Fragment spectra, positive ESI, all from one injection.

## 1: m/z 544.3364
- tall: 104.107 [C5H14NO+] 485.264 [C25H42O7P+ (C3H9N lost)]
- medium: 146.982 339.290 [C21H39O3+] 544.338 [C28H51NO7P+ (precursor)]
Assignment: Likely the lipid LPC 20:4 (C28H50NO7P, [M+H]+). Observed at 19.5 min.

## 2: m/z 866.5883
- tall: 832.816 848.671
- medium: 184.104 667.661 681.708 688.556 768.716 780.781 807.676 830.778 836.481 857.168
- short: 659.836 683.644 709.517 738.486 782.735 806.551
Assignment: Best ion formula, uncertain: C48H85NO10P+. Much of the strong signal is not assigned to this ion. Observed at 38.4 min.

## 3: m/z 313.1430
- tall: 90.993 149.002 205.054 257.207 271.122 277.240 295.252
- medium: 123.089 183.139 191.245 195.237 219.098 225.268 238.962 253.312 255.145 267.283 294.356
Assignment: Best ion formula, uncertain: C19H21O4+. This scan alone may not settle the call. Much of the strong signal is not assigned to this ion. Observed at 12.0 min.

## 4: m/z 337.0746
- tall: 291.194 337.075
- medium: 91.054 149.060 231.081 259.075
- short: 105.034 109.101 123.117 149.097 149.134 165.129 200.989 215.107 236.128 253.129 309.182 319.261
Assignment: Fragments with one fitting formula: 149.097 C10H13O+, 123.117 C9H15+, 109.101 C8H13+, 91.054 C7H7+. No confident formula. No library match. Observed at 11.1 min.

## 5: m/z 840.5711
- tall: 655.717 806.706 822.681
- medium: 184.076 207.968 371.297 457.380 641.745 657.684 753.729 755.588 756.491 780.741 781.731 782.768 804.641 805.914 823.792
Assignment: Best ion formula, uncertain: C46H83NO10P+. Much of the strong signal is not assigned to this ion. Observed at 37.7 min.

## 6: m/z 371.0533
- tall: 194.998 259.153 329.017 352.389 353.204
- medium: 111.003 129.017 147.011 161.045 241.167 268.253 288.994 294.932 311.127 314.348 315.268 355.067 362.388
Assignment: Reads as metal adduct ion. This scan alone may not settle the call. Observed at 45.2 min.

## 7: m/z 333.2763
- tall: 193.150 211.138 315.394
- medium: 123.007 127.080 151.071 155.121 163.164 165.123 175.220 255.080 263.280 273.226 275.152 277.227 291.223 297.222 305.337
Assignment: Best ion formula, uncertain: C20H38NaO2+. This ion alone may not settle the call. Much of the strong signal is not assigned to this ion. Observed at 18.6 min.

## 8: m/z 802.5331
- tall: 146.982 [C2H5NaO4P+] 184.073 619.469
- medium: 95.085 [C7H11+] 313.274 [C19H37O3+] 487.221 [C25H37NaO6P+] 597.488
Assignment: Ion formula C44H78NNaO8P+; adduct and structure open. Observed at 50.0 min.

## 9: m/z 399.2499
- tall: 98.984 [H4O4P+] 101.096 [C6H13O+] 143.011 [C2H8O5P+] 199.073 [C6H16O5P+] 399.246
- medium: 125.000 [C2H6O4P+] 128.954 299.164
Assignment: [M+H]+ of C18H39O7P, probably Tri(butoxyethyl)phosphate, CCCCOCCOP(=O)(OCCOCCCC)OCCOCCCC. Observed at 11.2 min.
Candidates for C18H39O7P [M+H]+, with the chance of each: Tri(butoxyethyl)phosphate, CCCCOCCOP(=O)(OCCOCCCC)OCCOCCCC: 88%; other: 12%

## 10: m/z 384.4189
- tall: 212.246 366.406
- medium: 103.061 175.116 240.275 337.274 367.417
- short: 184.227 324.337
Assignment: Best ion formula, uncertain: C25H54NO+. Observed at 43.1 min.

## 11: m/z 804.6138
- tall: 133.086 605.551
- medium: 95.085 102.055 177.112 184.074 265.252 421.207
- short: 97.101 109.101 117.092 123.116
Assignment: Fragments with one fitting formula: 102.055 C4H8NO2+, 95.085 C7H11+. No confident formula. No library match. Observed at 21.4 min.

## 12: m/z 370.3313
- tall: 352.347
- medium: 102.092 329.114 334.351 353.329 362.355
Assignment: Best ion formula, uncertain: C22H44NO3+. Much of the strong signal is not assigned to this ion. Observed at 32.3 min.

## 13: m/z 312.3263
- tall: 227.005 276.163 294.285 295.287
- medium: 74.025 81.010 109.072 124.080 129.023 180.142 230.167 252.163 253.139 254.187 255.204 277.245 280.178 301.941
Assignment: Best ion formula, uncertain: C20H42NO+. This scan alone may not settle the call. Much of the strong signal is not assigned to this ion. Observed at 36.3 min.

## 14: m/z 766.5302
- tall: 133.086 [C6H13O3+] 247.206 [C17H27O+] 291.232 [C19H31O2+]
- medium: 121.065 [C8H9O+] 131.070 [C6H11O3+] 147.080 [C10H11O+] 149.096 [C10H13O+] 165.091 [C10H13O2+] 175.097 [C8H15O4+] 177.112 [C8H17O4+] 184.074 191.107 [C12H15O2+] 273.222 [C19H29O+] 668.469
- short: 163.113 211.133 [C12H19O3+] 317.246 [C21H33O2+] 353.973
Assignment: [M+NH4]+ of C39H72O13; a weak lead is CCCCCCCCCc1ccc(OCCOCCOCCOCCOCCOCCOCCOCCOCCOCCOCCOCCO)cc1 or something close to it. Observed at 14.2 min.
Candidates for C39H72O13 [M+NH4]+, with the chance of each: CCCCCCCCCc1ccc(OCCOCCOCCOCCOCCOCCOCCOCCOCCOCCOCCOCCO)cc1: 36%; CCC(C)CCC(CC)c1ccc(OCCOCCOCCOCCOCCOCCOCCOCCOCCOCCOCCOCCO)cc1: 4%; CCCCCCC(C)(C)c1ccc(OCCOCCOCCOCCOCCOCCOCCOCCOCCOCCOCCOCCO)cc1: 3%; other: 57%

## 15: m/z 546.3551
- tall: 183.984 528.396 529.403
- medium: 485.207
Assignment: Best ion formula, uncertain: C28H53NO7P+. This scan alone may not settle the call. Much of the strong signal is not assigned to this ion. Observed at 17.2 min.

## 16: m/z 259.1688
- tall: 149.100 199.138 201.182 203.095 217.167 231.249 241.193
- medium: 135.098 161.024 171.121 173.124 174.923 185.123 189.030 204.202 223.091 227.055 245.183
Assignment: Best ion formula, uncertain: C17H23O2+. This ion alone may not settle the call. Much of the strong signal is not assigned to this ion. Observed at 11.8 min.

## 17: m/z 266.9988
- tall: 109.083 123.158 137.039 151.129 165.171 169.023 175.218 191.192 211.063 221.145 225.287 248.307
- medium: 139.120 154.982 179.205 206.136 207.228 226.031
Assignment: Neutral losses: H3PO4 to 169.023. No confident formula. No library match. Observed at 16.7 min.

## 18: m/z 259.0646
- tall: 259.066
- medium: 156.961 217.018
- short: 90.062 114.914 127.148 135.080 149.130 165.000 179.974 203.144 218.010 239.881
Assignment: Neutral losses: C3H6 to 217.018. Tentative formulas, best first: C13H17Cl2O+, score 0.15. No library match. Observed at 25.3 min.

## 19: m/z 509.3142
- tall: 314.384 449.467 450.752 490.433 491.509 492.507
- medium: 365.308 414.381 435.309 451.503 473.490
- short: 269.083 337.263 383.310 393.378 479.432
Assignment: Ion formula C30H47NaO3P+; adduct and structure open. This ion alone may not settle the call. Much of the strong signal is not assigned to this ion. Observed at 40.6 min.

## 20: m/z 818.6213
- tall: 133.086 [C6H13O3+] 177.112 [C8H17O4+]
- medium: 97.102 [C7H13+] 117.091 [C6H13O2+] 184.073 [C9H12O4+•] 487.284
- short: 104.107 131.070 [C6H11O3+] 175.097 [C8H15O4+] 221.141 633.575
Assignment: Ion C41H88NO14+, likely [M+NH4]+ of C41H84O14; structure open. Observed at 23.3 min.
Candidates for C41H84O14 [M+NH4]+, with the chance of each: CCCCCCCCCCCCCCCOCCOCCOCCOCCOCCOCCOCCOCCOCCOCCOCCOCCOCCO: 43%; other: 57%

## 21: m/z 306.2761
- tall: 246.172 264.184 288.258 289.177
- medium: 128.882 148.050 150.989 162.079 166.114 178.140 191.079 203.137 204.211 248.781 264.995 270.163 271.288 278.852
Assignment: Ion formula C18H37NNaO+; adduct and structure open. This ion alone may not settle the call. Much of the strong signal is not assigned to this ion. Observed at 27.7 min.

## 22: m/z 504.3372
- tall: 133.086 [C6H13O3+] 143.107 [C8H15O2+]
- medium: 99.044 [C5H7O2+] 99.080 [C6H11O+] 112.910 148.064 177.113 [C8H17O4+] 187.134 [C10H19O3+] 198.084 230.254 278.208 312.187 333.364 357.207 363.127 431.344
- short: 185.786
Assignment: Ion C22H50NO11+, likely [M+NH4]+ of C22H46O11; structure open. Observed at 4.1 min.
Candidates for C22H46O11 [M+NH4]+, with the chance of each: CCC(O)COCCOCCOCCOCCOCCOCCOCCOCCOCCO: 6%; CCOCCOCCOCCOCCOCCOCCOCCOCCOCCOCCO: 6%; CCCCOC(O)COCCOCCOCCOCCOCCOCCOCCOCCO: 3%; other: 85%

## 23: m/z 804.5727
- tall: 605.587 [C40H77O3+ (C3H6NO7P lost)]
- medium: 413.236 414.254 619.577 [C37H80O4P+ (C6H3NO6 lost)] 786.600
Assignment: Ion C43H83NO10P+, likely [M+H]+ of C43H82NO10P; structure open. This scan alone may not settle the call. Observed at 32.1 min.
Candidates for C43H82NO10P [M+H]+, with the chance of each: CCCCCCCCC=CCCCCCCCC(=O)OC(COC(=O)CCCCCCCCCCCCCCCCC)COP(=O)(O)OCCNCC(=O)O: 28%; PT(18:0/18:1(9Z)), CCCCCCCCC=CCCCCCCCC(=O)OC(COC(=O)CCCCCCCCCCCCCCCCC)COP(=O)(O)OC(C)C(N)C(=O)O: 10%; CCCCCCCCC=CCCCCCCCC(=O)OC(COC(=O)CCCCCCCCCCCCCCCCC)COP(=O)(O)OCC(NC)C(=O)O: 3%; other: 59%

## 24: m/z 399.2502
- tall: 199.073 [C6H16O5P+]
- medium: 98.984 [H4O4P+] 100.076 101.096 [C6H13O+] 128.954 143.011 [C2H8O5P+] 144.102 195.138 [C12H19O2+] 237.222 [C16H29O+ (C2H11O6P lost)] 299.162 [C12H28O6P+ (C6H12O lost)] 339.253 399.246
- short: 125.000 [C2H6O4P+] 281.174 [C16H25O4+ (C2H15O3P lost)] 340.256
Assignment: [M+H]+ of C18H39O7P, probably Tri(butoxyethyl)phosphate, CCCCOCCOP(=O)(OCCOCCCC)OCCOCCCC. Observed at 14.2 min.
Candidates for C18H39O7P [M+H]+, with the chance of each: Tri(butoxyethyl)phosphate, CCCCOCCOP(=O)(OCCOCCCC)OCCOCCCC: 86%; other: 14%

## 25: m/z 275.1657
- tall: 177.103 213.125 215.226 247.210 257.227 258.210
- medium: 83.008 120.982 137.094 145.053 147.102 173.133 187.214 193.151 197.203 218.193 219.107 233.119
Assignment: Neutral losses: C3H6 to 233.119. Fragments with one fitting formula: 173.133 C13H17+. No confident formula. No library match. Observed at 41.8 min.

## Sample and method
Sample origin: Homo sapiens
Mass spectrometer: LTQ Orbitrap Velos
Preparation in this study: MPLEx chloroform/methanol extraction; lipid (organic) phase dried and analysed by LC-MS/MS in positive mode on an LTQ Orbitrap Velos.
Treatment: mock infection
Material: Calu-3 2B4 cells
Method: lipidomics, positive mode
Time: 0 hours
Project: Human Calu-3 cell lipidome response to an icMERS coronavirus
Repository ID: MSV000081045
